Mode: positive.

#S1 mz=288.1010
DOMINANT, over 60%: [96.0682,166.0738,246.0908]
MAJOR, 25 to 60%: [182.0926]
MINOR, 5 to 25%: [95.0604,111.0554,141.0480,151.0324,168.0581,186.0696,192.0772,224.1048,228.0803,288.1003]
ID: Likely formula C11H17N3O4S ([M+H]+, ion C11H18N3O4S+). Likely class: Carboxylic acids and derivatives. RT = 1.9 min.
Annotated peaks: 95.0604 = C5H7N2+ | 111.0554 = C5H7N2O+ | 141.0480 = C6H9N2S+ | 151.0324 = C7H7N2S+ | 166.0738 = C8H10N2O2+• | 168.0581 = C7H10N3S+ | 182.0926 = C8H12N3O2+ | 186.0696 = C7H12N3OS+ | 192.0772 = C9H10N3O2+ (C2H8O2S lost) | 228.0803 = C9H14N3O2S+ (C2H4O2 lost) | 246.0908 = C9H16N3O3S+ (C2H2O lost) | 288.1003 = C11H18N3O4S+ (precursor)

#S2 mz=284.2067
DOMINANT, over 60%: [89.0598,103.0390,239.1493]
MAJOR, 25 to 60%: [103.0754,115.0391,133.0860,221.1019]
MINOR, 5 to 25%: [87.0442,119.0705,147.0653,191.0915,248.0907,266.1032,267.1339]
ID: Likely formula C12H26O6 ([M+NH4]+, ion C12H30NO6+). RT = 2.0 min.
Annotated peaks: 87.0442 = C4H7O2+ | 89.0598 = C4H9O2+ | 103.0390 = C4H7O3+ | 103.0754 = C5H11O2+ | 115.0391 = C5H7O3+ | 119.0705 = C5H11O3+ | 133.0860 = C6H13O3+ | 147.0653 = C6H11O4+ | 239.1493 = C10H23O6+ (C2H7N lost)

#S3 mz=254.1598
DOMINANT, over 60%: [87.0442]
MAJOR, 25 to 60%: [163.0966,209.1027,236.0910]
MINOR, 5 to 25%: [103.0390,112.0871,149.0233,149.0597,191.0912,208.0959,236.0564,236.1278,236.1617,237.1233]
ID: Likely formula C10H20O6 ([M+NH4]+, ion C10H24NO6+). RT = 1.9 min.
Annotated peaks: 87.0442 = C4H7O2+ | 103.0390 = C4H7O3+ | 163.0966 = C7H15O4+ (C3H9NO2 lost) | 191.0912 = C8H15O5+ (C2H9NO lost) | 209.1027 = C8H17O6+ (C2H7N lost)

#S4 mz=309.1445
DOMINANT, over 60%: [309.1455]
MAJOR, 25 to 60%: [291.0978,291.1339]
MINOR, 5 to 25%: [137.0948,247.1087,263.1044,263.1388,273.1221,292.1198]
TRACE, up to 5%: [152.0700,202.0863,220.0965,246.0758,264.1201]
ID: Ion formula C15H21N2O5+; adduct and structure open. RT = 2.0 min

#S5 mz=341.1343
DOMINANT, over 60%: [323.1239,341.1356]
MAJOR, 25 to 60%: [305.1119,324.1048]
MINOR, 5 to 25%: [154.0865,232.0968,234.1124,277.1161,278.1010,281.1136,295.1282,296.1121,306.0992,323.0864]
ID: Likely formula C15H20N2O7 ([M+H]+, ion C15H21N2O7+). Likely class: Carboxylic acids and derivatives. RT = 1.9 min.
Annotated peaks: 154.0865 = C8H12NO2+ | 232.0968 = C13H14NO3+ | 234.1124 = C13H16NO3+ | 281.1136 = C13H17N2O5+ (C2H4O2 lost) | 295.1282 = C14H19N2O5+ (CH2O2 lost) | 296.1121 = C14H18NO6+ (CH3NO lost) | 323.1239 = C15H19N2O6+ (H2O lost) | 341.1356 = C15H21N2O7+ (precursor)

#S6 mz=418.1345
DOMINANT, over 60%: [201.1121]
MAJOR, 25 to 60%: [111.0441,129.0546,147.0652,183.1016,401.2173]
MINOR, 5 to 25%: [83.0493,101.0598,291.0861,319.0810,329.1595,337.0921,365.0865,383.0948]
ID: Best ion formula, uncertain: C17H24NO11+. RT = 1.9 min.
Annotated peaks: 83.0493 = C5H7O+ | 101.0598 = C5H9O2+ | 111.0441 = C6H7O2+ | 129.0546 = C6H9O3+ | 147.0652 = C6H11O4+ | 183.1016 = C10H15O3+ | 201.1121 = C10H17O4+ | 291.0861 = C15H15O6+ | 319.0810 = C16H15O7+ (CH9NO4 lost) | 337.0921 = C16H17O8+ (CH7NO3 lost) | 365.0865 = C17H17O9+ (2 H2O + NH3 lost)

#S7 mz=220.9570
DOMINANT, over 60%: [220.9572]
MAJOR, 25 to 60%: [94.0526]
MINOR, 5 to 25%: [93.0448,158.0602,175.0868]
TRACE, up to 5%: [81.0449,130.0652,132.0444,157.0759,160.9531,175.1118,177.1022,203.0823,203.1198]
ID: Unknown. RT = 2.0 min

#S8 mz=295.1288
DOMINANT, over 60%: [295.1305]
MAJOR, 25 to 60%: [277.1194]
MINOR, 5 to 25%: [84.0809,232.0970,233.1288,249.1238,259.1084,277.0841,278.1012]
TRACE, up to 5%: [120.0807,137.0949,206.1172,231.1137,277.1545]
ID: Ion formula C14H19N2O5+; adduct and structure open. RT = 1.9 min

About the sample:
Source given for the study: environmental samples
Acquired on: Q Exactive
Preparation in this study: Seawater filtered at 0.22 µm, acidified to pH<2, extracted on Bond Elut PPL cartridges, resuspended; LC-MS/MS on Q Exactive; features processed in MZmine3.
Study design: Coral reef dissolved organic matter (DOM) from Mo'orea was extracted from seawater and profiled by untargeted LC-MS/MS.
Method: Q Exactive LC-MS/MS, PPL extract
Setting: coral reef, Mo'orea
Material: seawater DOM (PPL extract)
Title: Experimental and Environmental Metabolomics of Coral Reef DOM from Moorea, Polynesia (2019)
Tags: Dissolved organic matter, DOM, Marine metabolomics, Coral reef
